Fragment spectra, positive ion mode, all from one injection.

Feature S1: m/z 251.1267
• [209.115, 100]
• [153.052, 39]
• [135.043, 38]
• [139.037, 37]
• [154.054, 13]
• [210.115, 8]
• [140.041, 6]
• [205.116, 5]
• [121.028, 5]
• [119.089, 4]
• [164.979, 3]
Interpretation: Assigned ions: 209.115 C12H17O3+, 153.052 C8H9O3+, 139.037 C7H7O3+, 135.043 C8H7O2+, 121.028 C7H5O2+. Ion C14H19O4+, likely [M+H]+ of C14H18O4; structure open. Eluted at 5.4 min.

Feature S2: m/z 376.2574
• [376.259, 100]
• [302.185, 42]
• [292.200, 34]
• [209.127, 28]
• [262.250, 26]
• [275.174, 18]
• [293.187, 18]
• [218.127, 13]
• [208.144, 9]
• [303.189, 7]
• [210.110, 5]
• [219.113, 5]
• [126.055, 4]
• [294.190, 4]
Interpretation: Fragment formulas: 302.185 C17H24N3O2+, 292.200 C16H26N3O2+, 209.127 C11H17N2O2+. [M+H]+ of C21H33N3O3; best candidate, uncertain: CC(C)(C)C(=O)Nc1cc(NC(=O)C(C)(C)C)cc(NC(=O)C(C)(C)C)c1. Likely class: Benzene and substituted derivatives. Eluted at 5.5 min.
Ranked candidates for C21H33N3O3 [M+H]+: 0.69 CC(C)(C)C(=O)Nc1cc(NC(=O)C(C)(C)C)cc(NC(=O)C(C)(C)C)c1 | 0.31 something else

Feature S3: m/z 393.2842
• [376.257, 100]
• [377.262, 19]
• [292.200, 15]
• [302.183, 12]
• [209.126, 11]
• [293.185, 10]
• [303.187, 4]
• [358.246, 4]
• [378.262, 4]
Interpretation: Peaks explained: 376.257 C21H34N3O3+, 292.200 C16H26N3O2+. [M+NH4]+ of C21H33N3O3; best candidate, uncertain: CC(C)(C)C(=O)Nc1cc(NC(=O)C(C)(C)C)cc(NC(=O)C(C)(C)C)c1. Likely class: Benzene and substituted derivatives. Eluted at 5.5 min.
Ranked candidates for C21H33N3O3 [M+NH4]+: 0.67 CC(C)(C)C(=O)Nc1cc(NC(=O)C(C)(C)C)cc(NC(=O)C(C)(C)C)c1 | 0.05 N-[3,5-bis(2-methylbutanoylamino)phenyl]-2-methylbutanamide, CCC(C)C(=O)Nc1cc(NC(=O)C(C)CC)cc(NC(=O)C(C)CC)c1 | 0.28 something else

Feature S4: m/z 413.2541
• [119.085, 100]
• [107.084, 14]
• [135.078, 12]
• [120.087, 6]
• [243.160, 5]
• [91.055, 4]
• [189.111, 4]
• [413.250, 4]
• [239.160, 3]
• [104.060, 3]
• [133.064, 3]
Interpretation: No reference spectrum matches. Ranked ion formulas (unconfirmed): C23H33N4O3+ (score 0.14, explains 97%). Eluted at 5.7 min.

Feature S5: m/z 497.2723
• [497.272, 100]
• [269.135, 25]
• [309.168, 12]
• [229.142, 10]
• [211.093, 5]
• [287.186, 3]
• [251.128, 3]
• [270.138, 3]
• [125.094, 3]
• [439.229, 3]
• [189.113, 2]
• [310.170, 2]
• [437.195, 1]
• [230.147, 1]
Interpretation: Ion C24H42NaO9+, likely [M+Na]+ of C24H42O9; structure open. This ion alone may not settle the call. Eluted at 5.7 min.

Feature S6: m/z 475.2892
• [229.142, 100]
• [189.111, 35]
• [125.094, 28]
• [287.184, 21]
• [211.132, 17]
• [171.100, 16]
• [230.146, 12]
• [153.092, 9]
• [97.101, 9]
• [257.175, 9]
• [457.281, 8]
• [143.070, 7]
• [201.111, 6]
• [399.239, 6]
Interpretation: Main product ions: 229.142 C12H21O4+, 189.111 C9H17O4+, 125.094 C8H13O+. Ion C24H43O9+, likely [M+H]+ of C24H42O9; structure open. Eluted at 5.8 min.

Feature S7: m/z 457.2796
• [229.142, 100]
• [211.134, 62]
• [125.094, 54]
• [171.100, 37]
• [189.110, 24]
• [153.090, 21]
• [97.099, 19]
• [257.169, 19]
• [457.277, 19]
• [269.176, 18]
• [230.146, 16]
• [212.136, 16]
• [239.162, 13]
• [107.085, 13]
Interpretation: Fragment formulas: 229.142 C12H21O4+, 171.100 C9H15O3+, 125.094 C8H13O+. Tentative composition C24H41O8+. Eluted at 5.8 min.

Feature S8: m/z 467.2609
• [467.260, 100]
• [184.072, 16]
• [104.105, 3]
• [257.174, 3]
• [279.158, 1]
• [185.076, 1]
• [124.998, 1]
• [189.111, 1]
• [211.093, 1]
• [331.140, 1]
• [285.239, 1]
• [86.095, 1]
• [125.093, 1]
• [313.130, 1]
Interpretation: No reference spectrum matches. Formula: undetermined. By mass alone: 104.105 C5H14NO+. Often a marker: 104.105 (choline); isomers are possible. Eluted at 6.0 min.

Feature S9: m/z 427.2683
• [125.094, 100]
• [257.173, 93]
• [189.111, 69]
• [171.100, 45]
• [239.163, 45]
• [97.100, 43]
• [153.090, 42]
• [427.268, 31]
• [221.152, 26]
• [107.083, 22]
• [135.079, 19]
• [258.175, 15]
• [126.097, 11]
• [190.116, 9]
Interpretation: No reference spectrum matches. Ranked ion formulas (unconfirmed): C23H39O7+ (score 0.55, explains 80%). If C23H39O7+: fragments: 257.173 C14H25O4+, 239.163 C14H23O3+, 189.111 C9H17O4+, 171.100 C9H15O3+, 125.094 C8H13O+, 97.100 C7H13+. Eluted at 6.0 min.

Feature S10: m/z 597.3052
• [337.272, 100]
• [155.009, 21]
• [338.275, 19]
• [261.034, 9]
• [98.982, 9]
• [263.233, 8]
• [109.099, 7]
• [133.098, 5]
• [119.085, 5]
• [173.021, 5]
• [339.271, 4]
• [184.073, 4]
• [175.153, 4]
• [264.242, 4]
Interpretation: A weak lead: LPI 18:2, C27H49O12P, [M+H]+. This scan alone may not settle the call. Eluted at 6.1 min.

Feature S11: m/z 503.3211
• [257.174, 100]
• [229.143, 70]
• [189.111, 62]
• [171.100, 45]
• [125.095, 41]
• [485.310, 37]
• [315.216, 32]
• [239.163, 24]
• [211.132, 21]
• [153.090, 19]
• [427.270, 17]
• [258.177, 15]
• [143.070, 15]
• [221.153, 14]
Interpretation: Peaks explained: 257.174 C14H25O4+, 229.143 C12H21O4+, 189.111 C9H17O4+, 171.100 C9H15O3+. Tentative composition C26H47O9+. Eluted at 6.2 min.

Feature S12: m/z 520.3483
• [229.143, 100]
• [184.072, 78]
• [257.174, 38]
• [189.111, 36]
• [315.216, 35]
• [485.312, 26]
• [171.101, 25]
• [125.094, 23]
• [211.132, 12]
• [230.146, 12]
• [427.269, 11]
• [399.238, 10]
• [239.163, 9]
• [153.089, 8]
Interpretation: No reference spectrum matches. Formula: undetermined. Precursor loses H2O + NH3 to 485.312. Eluted at 6.2 min.

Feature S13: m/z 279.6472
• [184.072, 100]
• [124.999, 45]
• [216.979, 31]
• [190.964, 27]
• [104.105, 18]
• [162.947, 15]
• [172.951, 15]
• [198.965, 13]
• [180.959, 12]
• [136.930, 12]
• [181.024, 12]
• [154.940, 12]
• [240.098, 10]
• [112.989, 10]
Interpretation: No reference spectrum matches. Formula: undetermined. Eluted at 6.3 min.

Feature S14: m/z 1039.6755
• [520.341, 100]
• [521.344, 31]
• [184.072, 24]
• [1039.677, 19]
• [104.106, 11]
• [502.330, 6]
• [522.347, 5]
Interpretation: Tentative composition C52H101N2O14P2+. Much of the strong signal is not assigned to this ion. Eluted at 6.3 min.

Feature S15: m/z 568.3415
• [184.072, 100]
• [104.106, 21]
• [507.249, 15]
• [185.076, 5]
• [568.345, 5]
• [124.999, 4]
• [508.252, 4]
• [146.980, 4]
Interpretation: Fragment formulas: 124.999 C2H6O4P+, 104.106 C5H14NO+. Probably LPC 22:6, C30H50NO7P, as [M+H]+. Eluted at 6.4 min.

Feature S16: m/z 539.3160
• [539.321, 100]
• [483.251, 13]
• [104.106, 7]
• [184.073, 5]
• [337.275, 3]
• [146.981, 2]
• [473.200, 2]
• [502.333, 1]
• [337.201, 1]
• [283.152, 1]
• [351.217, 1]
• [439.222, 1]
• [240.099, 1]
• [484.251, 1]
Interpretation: Ion C26H49N2NaO6P+, likely [M+Na]+ of C26H49N2O6P; structure open. This ion alone may not settle the call. Eluted at 6.4 min.

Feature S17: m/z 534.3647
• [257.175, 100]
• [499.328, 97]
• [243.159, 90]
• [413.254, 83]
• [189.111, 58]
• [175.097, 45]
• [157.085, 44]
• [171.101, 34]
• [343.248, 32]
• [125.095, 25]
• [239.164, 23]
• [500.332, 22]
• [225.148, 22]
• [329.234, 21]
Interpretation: Tentative composition C27H52NO9+. Eluted at 6.4 min.

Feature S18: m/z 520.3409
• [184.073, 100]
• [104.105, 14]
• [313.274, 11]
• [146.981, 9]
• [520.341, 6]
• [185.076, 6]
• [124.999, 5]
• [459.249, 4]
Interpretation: Peaks explained: 313.274 C19H37O3+, 104.105 C5H14NO+. A weak lead: LPC 18:2, C26H50NO7P, [M+H]+. Eluted at 6.5 min.

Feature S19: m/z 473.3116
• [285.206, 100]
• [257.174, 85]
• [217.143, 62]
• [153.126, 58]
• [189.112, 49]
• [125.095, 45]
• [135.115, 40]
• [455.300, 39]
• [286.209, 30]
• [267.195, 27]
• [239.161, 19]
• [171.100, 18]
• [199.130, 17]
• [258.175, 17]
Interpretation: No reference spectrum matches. Ranked ion formulas (unconfirmed): C25H45O8+ (score 0.85, explains 91%); C26H41N4O4+ (score 0.09, explains 93%). If right, neutral C25H44O8, [M+H]+. If C25H45O8+: main product ions: 285.206 C16H29O4+, 257.174 C14H25O4+, 217.143 C11H21O4+, 153.126 C10H17O+. Precursor loses H2O to 455.300. Eluted at 6.5 min.

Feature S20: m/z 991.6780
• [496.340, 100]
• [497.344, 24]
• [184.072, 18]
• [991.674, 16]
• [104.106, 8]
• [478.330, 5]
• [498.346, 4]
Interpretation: The ion is C48H101N2O14P2+. This scan alone may not settle the call. Eluted at 6.5 min.

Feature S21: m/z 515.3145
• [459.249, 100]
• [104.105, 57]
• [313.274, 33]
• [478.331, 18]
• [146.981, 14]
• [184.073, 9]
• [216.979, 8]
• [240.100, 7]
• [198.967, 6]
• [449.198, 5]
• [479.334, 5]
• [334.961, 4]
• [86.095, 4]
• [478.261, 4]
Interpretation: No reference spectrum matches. Formula: undetermined. Precursor loses C4H8 to 459.249. By mass alone: 104.105 C5H14NO+. Often a marker: 104.105 (choline); isomers are possible. Eluted at 6.5 min.

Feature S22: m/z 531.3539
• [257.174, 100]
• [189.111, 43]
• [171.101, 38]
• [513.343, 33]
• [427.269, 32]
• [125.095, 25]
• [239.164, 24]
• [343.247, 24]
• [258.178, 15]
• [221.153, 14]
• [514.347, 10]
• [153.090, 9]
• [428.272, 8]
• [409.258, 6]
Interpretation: Assigned ions: 257.174 C14H25O4+, 189.111 C9H17O4+, 171.101 C9H15O3+. Tentative composition C28H51O9+. Eluted at 6.6 min.
Ranked candidates for C28H50O9 [M+H]+: 0.10 CC(C)(CO)COC(=O)CCCCCCCC(=O)OCC(C)(C)COC(=O)CCCCCCCC(=O)O (in silico) | 0.90 something else

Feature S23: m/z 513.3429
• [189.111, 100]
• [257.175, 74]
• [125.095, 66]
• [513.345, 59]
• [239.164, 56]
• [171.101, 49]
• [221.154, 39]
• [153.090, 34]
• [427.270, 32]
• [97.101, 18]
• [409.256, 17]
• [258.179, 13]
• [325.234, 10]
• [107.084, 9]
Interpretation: The ion at 257.175 would be the monomer if this is a proton-bound dimer. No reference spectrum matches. Ranked ion formulas (unconfirmed): C28H49O8+ (score 0.56, explains 89%). If right, neutral C28H48O8, [M+H]+. If C28H49O8+: peaks explained: 257.175 C14H25O4+, 239.164 C14H23O3+, 189.111 C9H17O4+, 125.095 C8H13O+. Eluted at 6.6 min.

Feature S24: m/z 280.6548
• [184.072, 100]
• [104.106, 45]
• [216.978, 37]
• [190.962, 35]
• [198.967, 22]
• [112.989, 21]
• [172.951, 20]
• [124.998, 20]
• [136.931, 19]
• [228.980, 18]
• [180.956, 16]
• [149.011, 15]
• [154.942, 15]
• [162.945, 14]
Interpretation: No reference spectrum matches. Formula: undetermined. Eluted at 6.7 min.

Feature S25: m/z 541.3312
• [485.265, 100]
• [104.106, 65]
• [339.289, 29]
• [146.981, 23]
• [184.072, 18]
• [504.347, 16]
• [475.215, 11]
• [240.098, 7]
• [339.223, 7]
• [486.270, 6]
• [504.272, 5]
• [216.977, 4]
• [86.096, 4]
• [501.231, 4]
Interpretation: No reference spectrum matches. Formula: undetermined. Precursor loses C4H8 to 485.265. By mass alone: 104.106 C5H14NO+. Often a marker: 104.106 (choline); isomers are possible. Eluted at 6.7 min.

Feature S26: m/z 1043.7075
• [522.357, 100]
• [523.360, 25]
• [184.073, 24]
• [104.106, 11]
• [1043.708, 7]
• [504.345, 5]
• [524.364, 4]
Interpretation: The ion is C52H105N2O14P2+. Much of the strong signal is not assigned to this ion. Eluted at 6.7 min.

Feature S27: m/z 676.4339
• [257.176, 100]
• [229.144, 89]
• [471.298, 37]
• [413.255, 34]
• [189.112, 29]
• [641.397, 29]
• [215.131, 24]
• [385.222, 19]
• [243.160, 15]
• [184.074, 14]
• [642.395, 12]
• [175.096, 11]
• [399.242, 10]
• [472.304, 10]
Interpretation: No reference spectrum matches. Ranked ion formulas (unconfirmed): C38H63NO7P+ (score 0.09, explains 100%). Precursor loses H2O + NH3 to 641.397. Eluted at 6.8 min.

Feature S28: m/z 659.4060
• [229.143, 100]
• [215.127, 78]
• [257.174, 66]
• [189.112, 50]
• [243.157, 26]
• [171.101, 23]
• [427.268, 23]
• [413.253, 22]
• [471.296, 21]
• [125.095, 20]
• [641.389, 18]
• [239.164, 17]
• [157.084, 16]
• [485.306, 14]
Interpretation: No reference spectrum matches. Ranked ion formulas (unconfirmed): C40H55N2O6+ (score 0.14, explains 100%). Precursor loses H2O to 641.389. Eluted at 6.9 min.

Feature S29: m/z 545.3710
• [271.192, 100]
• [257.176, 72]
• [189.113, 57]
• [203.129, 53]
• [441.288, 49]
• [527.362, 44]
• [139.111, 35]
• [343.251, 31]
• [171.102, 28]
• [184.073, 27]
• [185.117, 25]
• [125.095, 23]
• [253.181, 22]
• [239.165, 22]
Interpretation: Assigned ions: 189.113 C9H17O4+, 139.111 C9H15O+. Tentative composition C29H53O9+. Eluted at 6.9 min.

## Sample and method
Organism or sample type: Homo sapiens
Instrument: maXis
Material: plasma
Study: S aureus infection biomarkers
